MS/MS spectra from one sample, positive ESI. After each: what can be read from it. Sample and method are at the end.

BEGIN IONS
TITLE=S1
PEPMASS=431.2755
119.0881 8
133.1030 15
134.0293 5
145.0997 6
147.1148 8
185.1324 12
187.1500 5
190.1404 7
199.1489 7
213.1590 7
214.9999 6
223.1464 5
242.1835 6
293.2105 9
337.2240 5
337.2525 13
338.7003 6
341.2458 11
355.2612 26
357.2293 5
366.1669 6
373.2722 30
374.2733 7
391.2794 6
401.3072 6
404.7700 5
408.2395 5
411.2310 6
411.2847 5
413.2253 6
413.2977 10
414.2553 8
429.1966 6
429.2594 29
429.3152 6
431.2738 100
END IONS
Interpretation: Tentative composition C24H40NaO5+. tR 5.2 min.

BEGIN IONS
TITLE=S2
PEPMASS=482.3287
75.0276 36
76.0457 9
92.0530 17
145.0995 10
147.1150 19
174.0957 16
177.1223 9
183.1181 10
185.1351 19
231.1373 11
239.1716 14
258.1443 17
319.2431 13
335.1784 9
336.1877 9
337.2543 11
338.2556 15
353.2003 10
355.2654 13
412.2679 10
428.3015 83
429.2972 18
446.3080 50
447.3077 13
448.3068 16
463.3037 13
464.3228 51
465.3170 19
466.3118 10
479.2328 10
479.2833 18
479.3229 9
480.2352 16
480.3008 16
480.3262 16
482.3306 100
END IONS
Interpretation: The ion is C27H48NO4S+. A better scan would help confirm this. tR 5.3 min.

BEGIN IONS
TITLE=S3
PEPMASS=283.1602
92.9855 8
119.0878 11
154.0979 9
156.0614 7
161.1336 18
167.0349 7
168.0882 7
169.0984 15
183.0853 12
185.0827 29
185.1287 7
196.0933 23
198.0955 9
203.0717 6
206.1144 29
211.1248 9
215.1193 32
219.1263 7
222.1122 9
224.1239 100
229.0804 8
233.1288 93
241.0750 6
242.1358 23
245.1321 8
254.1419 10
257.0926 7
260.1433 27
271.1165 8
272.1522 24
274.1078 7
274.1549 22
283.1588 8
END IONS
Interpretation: Tentative composition C12H24N2NaO4+. A better scan would help confirm this. tR 5.3 min.

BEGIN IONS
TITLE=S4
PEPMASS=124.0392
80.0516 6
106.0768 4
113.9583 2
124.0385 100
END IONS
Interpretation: The ion is C6H6NO2+. tR 5.3 min.

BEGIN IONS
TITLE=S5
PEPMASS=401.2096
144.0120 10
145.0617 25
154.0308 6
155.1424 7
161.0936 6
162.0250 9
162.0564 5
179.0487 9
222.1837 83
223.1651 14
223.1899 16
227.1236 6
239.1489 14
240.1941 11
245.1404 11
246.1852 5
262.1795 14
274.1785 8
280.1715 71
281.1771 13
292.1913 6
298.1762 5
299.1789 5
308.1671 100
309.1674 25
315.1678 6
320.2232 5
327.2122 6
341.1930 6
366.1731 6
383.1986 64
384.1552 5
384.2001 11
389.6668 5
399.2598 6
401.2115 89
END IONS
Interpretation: Likely formula C19H32N2O5S ([M+H]+, ion C19H33N2O5S+). tR 5.3 min.
Assigned peaks: 144.0120 C5H6NO2S+; 155.1424 C10H19O+; 222.1837 C14H24NO+; 223.1651 C9H23N2O4+; 240.1941 C14H26NO2+; 246.1852 C16H24NO+; 262.1795 C16H24NO2+; 274.1785 C17H24NO2+; 280.1715 C16H26NOS+; 292.1913 C17H26NO3+; 299.1789 C15H27N2O2S+; 308.1671 C17H26NO2S+ (loss of C2H7NO3); 315.1678 C18H23N2O3+ (loss of CH10O2S); 320.2232 C19H30NO3+ (loss of H3NO2S); 366.1731 C19H28NO4S+ (loss of H2O + NH3); 383.1986 C19H31N2O4S+ (loss of H2O); 401.2115 C19H33N2O5S+ precursor

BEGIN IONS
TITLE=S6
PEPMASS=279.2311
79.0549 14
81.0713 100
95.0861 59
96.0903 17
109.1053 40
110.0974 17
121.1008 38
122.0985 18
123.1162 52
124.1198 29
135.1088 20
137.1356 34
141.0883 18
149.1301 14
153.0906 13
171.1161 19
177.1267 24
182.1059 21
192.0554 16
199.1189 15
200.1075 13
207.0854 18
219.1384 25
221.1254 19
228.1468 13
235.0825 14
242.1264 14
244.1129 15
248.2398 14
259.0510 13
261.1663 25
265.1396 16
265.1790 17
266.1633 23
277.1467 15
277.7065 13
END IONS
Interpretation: Fragments with one fitting formula: 123.1162 C9H15+, 121.1008 C9H13+, 95.0861 C7H11+, 79.0549 C6H7+. tR 5.3 min.

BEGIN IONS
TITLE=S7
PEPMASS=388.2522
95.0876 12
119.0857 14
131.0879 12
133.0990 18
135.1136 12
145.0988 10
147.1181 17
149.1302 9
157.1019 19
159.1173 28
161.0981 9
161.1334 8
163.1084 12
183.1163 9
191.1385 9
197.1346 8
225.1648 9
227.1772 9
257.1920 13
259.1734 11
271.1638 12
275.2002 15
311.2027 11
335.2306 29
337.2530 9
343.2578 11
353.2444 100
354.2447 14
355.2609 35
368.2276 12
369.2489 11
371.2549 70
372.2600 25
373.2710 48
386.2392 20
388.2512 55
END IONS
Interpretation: Fragments with one fitting formula: 159.1173 C12H15+, 157.1019 C12H13+, 119.0857 C9H11+. tR 5.3 min.

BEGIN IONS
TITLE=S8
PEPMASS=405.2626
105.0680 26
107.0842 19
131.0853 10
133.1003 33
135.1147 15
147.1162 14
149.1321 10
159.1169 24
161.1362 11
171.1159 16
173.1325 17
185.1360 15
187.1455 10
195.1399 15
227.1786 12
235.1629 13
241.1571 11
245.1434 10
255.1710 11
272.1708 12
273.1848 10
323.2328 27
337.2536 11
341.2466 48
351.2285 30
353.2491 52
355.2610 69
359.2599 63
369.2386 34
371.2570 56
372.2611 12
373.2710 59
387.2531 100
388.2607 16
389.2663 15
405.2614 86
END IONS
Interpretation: The ion is C24H37O5+. tR 5.4 min.

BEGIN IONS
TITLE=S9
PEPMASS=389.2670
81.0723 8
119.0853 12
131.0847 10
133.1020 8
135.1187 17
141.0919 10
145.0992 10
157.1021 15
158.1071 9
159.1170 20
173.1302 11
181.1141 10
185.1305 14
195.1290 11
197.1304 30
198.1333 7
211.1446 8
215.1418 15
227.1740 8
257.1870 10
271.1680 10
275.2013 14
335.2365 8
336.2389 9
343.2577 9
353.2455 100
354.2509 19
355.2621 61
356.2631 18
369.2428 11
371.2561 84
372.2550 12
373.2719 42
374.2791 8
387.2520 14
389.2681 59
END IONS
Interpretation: The ion is C24H37O4+. tR 5.4 min.

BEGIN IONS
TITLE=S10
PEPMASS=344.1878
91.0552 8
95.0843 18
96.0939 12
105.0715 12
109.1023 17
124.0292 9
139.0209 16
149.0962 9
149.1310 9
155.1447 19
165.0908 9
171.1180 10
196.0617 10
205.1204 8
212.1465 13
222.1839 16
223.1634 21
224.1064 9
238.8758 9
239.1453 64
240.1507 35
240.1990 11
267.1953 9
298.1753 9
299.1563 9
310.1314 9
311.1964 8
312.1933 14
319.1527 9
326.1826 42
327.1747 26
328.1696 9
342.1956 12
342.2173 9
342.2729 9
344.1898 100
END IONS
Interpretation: Tentative composition C17H30NO4S+. A better scan would help confirm this. tR 5.4 min.

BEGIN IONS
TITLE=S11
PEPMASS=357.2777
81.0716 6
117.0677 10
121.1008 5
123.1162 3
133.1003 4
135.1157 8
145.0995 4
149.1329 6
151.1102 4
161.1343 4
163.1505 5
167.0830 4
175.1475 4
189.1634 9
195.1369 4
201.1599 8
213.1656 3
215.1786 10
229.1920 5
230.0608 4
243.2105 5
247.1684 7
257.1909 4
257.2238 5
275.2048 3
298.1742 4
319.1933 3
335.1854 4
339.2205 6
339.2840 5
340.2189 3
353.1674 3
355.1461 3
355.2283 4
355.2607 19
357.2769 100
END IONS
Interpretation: The ion is C24H37O2+. tR 5.4 min.

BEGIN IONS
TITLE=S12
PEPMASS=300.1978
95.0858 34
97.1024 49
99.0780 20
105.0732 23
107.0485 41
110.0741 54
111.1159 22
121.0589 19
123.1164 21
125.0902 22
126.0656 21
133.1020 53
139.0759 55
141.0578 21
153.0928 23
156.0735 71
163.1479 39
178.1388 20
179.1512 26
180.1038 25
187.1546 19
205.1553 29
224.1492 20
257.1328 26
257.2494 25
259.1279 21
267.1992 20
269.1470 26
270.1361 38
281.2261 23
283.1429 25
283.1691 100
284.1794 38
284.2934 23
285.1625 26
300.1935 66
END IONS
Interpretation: Tentative composition C16H30NO2S+. A better scan would help confirm this. tR 5.5 min.

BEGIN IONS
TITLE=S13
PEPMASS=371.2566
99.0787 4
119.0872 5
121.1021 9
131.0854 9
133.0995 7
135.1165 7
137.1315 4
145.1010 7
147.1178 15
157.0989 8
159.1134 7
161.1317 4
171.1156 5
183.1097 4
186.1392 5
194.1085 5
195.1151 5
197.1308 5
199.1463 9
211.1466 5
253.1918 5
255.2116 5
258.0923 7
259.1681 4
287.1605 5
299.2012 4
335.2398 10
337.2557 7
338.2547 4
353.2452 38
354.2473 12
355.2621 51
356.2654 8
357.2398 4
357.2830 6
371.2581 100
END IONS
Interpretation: The ion is C24H35O3+. tR 5.5 min.

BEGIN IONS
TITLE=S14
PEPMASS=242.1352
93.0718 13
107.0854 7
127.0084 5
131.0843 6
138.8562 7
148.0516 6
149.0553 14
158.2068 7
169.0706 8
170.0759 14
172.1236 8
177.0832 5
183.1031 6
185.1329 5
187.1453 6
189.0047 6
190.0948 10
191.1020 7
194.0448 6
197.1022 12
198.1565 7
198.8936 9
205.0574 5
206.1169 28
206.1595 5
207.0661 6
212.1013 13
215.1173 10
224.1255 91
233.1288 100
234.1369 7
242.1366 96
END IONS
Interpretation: Mass differences fit H2O to 224.1255. tR 5.6 min.

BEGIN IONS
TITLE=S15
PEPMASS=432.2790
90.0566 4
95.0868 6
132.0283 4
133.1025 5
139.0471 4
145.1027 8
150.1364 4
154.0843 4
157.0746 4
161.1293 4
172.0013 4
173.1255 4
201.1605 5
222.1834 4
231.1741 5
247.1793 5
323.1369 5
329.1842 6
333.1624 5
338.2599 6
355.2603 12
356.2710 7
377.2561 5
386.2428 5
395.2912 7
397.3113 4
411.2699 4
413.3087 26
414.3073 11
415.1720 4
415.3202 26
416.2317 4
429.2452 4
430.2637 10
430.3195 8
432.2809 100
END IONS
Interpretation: Tentative composition C24H40NaO5+. The selected precursor is its M+1 isotope peak. tR 5.7 min.

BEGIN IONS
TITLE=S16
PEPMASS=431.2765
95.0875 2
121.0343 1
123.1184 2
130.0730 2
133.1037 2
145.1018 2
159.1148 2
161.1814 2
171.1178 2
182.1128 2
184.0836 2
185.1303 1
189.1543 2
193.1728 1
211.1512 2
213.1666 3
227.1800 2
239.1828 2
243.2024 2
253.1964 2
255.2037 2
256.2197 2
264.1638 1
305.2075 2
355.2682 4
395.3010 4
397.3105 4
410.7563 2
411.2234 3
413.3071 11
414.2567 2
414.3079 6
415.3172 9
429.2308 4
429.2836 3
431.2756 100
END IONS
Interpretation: Tentative composition C24H40NaO5+. A better scan would help confirm this. tR 5.7 min.

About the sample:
Source: Mus musculus
Mass spectrometer: maXis
Method: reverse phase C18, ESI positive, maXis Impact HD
Antibiotics: none
Health: NASH driven HCC, TGFbrko
Material: feces
Treatment: high-fat diet
Time: 5 months
Strain: FVB
Extract: ethanol-water (9:1)
Title: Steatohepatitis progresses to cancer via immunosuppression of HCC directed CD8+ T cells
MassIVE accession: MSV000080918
